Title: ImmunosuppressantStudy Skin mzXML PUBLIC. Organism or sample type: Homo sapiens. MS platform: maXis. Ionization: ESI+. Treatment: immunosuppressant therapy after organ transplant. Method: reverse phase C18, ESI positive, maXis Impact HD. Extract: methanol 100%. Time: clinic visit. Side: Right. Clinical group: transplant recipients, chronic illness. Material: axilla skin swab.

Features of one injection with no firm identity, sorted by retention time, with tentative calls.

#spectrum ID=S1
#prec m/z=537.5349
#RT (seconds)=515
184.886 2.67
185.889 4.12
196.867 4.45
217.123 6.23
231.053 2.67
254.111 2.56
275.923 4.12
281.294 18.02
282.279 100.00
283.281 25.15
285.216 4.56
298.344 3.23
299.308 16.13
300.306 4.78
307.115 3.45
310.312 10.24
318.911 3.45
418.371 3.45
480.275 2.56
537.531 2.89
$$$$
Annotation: Tentative composition C34H69N2O2+. This scan alone may not settle the call. Confidence 0.71.
Peak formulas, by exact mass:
- 281.294: C18H37N2+
- 282.279: C18H36NO+
- 299.308: C18H39N2O+
- 310.312: C20H40NO+
- 537.531: precursor
Possible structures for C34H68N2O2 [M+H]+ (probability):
- 0.25 N-[2-(hexadecanoylamino)ethyl]hexadecanamide, CCCCCCCCCCCCCCCC(=O)NCCNC(=O)CCCCCCCCCCCCCCC
- 0.03 2-hexyl-N-[2-(2-hexyldecanoylamino)ethyl]decanamide, CCCCCCCCC(CCCCCC)C(=O)NCCNC(=O)C(CCCCCC)CCCCCCCC
- 0.72 something else

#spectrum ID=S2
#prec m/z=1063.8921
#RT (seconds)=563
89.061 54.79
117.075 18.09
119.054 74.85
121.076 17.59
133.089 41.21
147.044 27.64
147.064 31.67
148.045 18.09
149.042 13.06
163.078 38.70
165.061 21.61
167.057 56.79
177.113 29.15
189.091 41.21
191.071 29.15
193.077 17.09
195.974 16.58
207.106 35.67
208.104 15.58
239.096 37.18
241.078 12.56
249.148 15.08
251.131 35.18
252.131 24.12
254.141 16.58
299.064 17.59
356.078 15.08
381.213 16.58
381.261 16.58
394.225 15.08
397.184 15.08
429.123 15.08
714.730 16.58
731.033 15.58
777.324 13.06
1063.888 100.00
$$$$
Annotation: Low-mass fragments fit 121.076 C7H9N2+, 89.061 C4H9O2+. Often a marker: 89.061 (polyethylene glycol unit); isomers are possible. Formula: undetermined. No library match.

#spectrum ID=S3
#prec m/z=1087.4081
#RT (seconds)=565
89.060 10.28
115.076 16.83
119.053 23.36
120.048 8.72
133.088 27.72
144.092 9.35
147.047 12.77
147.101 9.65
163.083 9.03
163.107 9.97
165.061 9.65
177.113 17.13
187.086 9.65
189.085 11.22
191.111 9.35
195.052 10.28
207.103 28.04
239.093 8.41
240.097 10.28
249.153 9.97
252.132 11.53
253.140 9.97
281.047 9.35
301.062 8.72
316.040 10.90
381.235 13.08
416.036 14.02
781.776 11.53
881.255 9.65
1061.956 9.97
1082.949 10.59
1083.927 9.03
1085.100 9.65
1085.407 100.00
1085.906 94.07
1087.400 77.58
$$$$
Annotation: Low-mass fragments fit 163.107 C6H15N2O3+, 89.060 C4H9O2+. Formula: undetermined. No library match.

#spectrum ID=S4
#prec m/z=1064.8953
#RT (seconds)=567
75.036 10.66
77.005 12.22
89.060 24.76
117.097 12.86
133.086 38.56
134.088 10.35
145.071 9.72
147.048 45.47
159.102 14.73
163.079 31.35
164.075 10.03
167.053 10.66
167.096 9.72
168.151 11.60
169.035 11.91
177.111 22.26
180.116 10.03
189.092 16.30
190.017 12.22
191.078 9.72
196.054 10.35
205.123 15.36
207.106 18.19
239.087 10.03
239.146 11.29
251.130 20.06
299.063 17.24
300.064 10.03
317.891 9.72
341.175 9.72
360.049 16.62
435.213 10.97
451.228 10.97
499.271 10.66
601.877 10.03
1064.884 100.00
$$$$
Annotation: Low-mass fragments fit 133.086 C6H13O3+, 89.060 C4H9O2+. Often a marker: 133.086 (polyethylene glycol unit), 89.060 (polyethylene glycol unit); isomers are possible. Formula: undetermined. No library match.

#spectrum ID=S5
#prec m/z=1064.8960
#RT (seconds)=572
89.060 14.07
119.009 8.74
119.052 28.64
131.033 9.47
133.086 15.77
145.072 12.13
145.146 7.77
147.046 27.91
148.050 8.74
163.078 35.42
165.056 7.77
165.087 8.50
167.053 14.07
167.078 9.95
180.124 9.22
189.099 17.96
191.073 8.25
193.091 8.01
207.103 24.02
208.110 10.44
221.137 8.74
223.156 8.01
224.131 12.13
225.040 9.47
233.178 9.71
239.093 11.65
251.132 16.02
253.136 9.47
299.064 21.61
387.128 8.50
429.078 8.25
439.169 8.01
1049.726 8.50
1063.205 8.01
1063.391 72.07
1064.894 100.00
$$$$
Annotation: Low-mass fragments fit 145.146 C6H17N4+, 89.060 C4H9O2+. Often a marker: 89.060 (polyethylene glycol unit); isomers are possible. Formula: undetermined. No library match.
